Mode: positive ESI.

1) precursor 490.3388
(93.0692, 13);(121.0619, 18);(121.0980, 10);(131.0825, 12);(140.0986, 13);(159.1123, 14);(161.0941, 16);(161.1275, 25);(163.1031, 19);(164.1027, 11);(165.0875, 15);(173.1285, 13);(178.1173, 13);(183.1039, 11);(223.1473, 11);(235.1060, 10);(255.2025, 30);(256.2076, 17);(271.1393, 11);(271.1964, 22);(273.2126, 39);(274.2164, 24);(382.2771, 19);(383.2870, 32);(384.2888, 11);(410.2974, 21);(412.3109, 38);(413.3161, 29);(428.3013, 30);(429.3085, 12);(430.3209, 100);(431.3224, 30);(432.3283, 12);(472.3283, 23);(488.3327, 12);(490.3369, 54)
Tentative composition C29H46NO5+. The selected precursor is its M+2 isotope peak. Elutes at 6.7 min.

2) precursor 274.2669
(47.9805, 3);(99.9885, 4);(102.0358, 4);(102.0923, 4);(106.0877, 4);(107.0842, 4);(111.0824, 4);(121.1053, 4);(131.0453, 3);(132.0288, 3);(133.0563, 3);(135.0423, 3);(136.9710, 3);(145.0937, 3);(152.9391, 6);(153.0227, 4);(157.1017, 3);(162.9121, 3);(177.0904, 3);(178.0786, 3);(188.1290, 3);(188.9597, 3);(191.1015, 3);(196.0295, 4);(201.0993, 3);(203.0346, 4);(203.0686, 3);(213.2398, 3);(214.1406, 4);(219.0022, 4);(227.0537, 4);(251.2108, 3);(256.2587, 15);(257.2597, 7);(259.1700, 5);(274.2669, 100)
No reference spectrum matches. No formula scored well. Mass differences fit H2O to 256.2587. Elutes at 7.0 min.

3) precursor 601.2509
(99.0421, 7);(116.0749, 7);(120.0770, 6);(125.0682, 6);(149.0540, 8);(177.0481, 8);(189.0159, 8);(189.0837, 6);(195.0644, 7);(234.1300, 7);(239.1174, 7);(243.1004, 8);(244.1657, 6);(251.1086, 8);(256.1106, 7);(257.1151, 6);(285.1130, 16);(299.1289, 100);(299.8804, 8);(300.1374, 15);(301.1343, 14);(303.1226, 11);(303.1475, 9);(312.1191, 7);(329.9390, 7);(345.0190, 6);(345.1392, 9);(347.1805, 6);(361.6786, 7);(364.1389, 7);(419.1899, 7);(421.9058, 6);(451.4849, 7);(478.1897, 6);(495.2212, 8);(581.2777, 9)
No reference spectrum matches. Formula candidates: C32H38N2NaO8+, score 0.11. Elutes at 7.1 min.

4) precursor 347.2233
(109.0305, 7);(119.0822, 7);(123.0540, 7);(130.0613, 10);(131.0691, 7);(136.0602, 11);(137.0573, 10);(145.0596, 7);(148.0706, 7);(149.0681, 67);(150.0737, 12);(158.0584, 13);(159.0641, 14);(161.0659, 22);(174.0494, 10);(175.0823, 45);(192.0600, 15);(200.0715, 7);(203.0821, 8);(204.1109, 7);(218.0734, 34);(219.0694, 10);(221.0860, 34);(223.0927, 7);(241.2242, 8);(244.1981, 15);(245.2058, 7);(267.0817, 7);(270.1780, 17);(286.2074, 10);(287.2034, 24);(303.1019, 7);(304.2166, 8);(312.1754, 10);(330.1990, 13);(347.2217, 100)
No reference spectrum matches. No formula scored well. Mass differences fit NH3 to 330.1990, HNCO to 304.2166, C2H4O2 to 287.2034. Elutes at 7.1 min.

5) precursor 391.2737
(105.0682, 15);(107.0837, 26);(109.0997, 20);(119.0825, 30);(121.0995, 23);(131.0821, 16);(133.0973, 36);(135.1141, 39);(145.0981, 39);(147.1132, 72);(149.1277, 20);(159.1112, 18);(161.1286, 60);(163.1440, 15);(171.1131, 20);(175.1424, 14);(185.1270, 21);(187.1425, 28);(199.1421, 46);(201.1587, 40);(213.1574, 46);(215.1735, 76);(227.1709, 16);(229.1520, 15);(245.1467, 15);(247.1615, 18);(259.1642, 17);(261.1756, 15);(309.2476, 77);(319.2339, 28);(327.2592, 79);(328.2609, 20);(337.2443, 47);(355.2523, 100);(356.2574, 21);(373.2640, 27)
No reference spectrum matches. No formula scored well. Mass differences fit H2O to 373.2640, 2 H2O to 355.2523, 3 H2O to 337.2443, CH2O2 + H2O to 327.2592. Elutes at 7.5 min.

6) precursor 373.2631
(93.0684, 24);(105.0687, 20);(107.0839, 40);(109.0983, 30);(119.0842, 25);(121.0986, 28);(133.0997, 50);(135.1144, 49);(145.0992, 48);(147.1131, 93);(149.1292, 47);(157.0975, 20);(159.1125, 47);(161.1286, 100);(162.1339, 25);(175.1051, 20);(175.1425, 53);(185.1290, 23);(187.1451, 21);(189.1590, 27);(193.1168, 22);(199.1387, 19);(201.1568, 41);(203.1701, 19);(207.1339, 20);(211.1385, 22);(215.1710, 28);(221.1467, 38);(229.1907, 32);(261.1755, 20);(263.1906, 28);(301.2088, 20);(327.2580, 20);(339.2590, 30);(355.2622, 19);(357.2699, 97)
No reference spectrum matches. Formula candidates: C18H37N4O2S+, score 0.16. Mass differences fit CH2O2 to 327.2580. Elutes at 7.6 min.

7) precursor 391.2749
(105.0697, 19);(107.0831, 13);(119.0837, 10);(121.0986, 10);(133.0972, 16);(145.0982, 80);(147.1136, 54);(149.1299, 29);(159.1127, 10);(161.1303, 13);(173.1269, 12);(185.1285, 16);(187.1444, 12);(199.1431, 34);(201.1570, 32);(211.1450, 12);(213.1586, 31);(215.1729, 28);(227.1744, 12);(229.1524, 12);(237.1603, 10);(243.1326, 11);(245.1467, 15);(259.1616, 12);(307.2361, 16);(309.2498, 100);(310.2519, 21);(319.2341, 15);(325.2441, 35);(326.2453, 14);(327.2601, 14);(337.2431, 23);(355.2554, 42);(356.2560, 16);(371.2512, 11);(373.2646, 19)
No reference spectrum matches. No formula scored well. Mass differences fit H2O to 373.2646, 2 H2O to 355.2554, 3 H2O to 337.2431, CH2O2 + H2O to 327.2601. Elutes at 8.0 min.

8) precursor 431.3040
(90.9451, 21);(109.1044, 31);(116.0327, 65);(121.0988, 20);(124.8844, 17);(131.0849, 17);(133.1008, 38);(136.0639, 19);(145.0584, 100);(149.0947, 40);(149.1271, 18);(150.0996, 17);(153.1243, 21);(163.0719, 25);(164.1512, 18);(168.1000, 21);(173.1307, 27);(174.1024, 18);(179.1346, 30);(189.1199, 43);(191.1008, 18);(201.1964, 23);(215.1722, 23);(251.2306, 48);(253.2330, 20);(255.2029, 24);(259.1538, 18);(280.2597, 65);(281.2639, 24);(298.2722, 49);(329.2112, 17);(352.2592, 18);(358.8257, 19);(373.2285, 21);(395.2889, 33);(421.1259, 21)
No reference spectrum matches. No formula scored well. Low-mass fragments fit 149.1271 C6H17N2O2+, 116.0327 C4H6NO3+. Elutes at 9.3 min.

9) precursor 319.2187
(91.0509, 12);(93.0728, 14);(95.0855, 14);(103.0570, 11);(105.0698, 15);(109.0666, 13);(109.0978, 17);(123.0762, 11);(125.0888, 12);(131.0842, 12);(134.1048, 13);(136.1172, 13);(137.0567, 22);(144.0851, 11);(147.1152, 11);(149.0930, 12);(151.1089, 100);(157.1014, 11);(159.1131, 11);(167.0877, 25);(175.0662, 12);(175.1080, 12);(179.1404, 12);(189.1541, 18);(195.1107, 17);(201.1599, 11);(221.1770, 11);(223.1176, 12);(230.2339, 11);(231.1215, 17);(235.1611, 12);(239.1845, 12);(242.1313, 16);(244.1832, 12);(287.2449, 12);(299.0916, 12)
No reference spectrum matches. No formula scored well. Low-mass fragments fit 109.0666 C7H9O+. Elutes at 9.4 min.

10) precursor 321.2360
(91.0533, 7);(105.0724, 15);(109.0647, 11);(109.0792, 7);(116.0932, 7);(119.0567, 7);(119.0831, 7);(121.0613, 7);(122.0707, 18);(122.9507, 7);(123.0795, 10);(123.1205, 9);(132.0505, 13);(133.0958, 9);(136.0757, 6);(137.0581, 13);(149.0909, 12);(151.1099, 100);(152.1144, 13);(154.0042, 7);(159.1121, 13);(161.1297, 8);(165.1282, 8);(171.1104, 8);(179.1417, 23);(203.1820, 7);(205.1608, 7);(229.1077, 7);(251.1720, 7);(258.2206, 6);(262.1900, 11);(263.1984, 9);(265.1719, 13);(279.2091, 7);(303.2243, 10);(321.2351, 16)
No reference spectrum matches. Formula candidates: C15H33N2O5+, score 0.08. Mass differences fit C4H8 to 265.1719. Low-mass fragments fit 133.0958 C5H13N2O2+. Elutes at 9.4 min.

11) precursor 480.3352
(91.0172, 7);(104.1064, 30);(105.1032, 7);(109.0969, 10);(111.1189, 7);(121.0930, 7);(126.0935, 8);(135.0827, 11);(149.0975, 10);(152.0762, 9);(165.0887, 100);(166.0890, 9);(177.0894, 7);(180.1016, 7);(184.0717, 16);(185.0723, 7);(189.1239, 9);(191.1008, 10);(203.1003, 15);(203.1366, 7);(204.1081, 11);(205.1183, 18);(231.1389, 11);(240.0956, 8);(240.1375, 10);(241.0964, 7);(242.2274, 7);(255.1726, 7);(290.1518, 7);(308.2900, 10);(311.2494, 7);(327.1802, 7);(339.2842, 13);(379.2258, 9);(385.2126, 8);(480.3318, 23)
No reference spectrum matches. No formula scored well. Low-mass fragments fit 105.1032 C4H13N2O+, 104.1064 C5H14NO+. Possible markers: 104.1064 (choline). Elutes at 9.5 min.

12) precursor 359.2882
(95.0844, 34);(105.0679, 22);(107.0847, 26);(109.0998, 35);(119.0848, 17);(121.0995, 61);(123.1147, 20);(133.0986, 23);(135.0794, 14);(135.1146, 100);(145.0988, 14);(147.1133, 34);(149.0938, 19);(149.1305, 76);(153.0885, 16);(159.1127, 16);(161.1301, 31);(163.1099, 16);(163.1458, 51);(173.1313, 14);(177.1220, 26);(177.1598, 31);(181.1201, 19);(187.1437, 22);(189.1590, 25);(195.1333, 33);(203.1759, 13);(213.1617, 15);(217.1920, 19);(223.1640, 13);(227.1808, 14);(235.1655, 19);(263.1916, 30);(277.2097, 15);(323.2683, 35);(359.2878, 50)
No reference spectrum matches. No formula scored well. Mass differences fit 2 H2O to 323.2683. Elutes at 9.8 min.

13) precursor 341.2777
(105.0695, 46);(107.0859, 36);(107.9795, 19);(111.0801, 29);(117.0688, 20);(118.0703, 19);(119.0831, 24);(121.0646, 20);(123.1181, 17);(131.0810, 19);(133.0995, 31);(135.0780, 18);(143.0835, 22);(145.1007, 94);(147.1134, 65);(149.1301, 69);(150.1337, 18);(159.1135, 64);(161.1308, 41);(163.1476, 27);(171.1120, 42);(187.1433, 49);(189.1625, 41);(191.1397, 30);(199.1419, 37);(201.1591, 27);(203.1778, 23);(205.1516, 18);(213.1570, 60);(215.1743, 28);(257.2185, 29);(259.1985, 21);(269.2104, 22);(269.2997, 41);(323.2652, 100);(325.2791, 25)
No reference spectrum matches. No formula scored well. Mass differences fit H2O to 323.2652. Low-mass fragments fit 123.1181 C9H15+. Elutes at 9.8 min.

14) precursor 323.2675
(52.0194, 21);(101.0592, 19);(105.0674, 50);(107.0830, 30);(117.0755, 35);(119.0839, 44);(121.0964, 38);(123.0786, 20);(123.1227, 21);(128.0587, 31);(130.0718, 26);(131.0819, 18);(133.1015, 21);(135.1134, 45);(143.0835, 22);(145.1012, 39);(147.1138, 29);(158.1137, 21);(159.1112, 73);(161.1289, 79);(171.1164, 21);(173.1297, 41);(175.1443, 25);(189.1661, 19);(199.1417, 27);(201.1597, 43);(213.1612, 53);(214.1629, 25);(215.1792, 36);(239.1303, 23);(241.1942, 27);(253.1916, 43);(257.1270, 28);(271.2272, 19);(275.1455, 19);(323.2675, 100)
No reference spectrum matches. Formula candidates: C19H35N2O2+, score 0.33. Low-mass fragments fit 52.0194 C3H2N+. Elutes at 10.0 min.

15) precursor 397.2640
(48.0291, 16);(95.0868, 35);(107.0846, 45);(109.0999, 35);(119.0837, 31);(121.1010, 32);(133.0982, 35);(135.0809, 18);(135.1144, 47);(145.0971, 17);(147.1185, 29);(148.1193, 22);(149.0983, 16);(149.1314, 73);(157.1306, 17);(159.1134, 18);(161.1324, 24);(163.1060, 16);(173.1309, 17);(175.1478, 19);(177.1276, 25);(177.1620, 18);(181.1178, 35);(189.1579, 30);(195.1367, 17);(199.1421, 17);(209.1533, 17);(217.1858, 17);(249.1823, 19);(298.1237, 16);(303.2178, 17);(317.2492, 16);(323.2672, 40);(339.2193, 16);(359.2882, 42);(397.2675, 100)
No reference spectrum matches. No formula scored well. Mass differences fit C2H2O3 to 323.2672. Low-mass fragments fit 163.1060 C6H15N2O3+, 95.0868 C7H11+. Elutes at 10.2 min.

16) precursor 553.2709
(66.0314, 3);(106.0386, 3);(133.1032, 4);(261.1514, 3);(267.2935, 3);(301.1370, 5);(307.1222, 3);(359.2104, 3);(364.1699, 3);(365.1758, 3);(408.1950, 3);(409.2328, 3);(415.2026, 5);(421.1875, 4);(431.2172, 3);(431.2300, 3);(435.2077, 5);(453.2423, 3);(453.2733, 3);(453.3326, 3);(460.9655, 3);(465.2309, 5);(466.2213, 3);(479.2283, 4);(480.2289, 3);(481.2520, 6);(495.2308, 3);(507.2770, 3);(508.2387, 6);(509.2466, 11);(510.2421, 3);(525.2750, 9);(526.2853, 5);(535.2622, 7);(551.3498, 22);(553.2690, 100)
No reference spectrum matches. No formula scored well. Mass differences fit H2O to 535.2622, CO to 525.2750. Elutes at 10.3 min.

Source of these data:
Species: Homo sapiens
Mass spectrometer: maXis
Study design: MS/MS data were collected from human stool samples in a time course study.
Material: stool
Method: maXis instrument, MS/MS
Dataset: Human Stool Study from Human Stool
Accession: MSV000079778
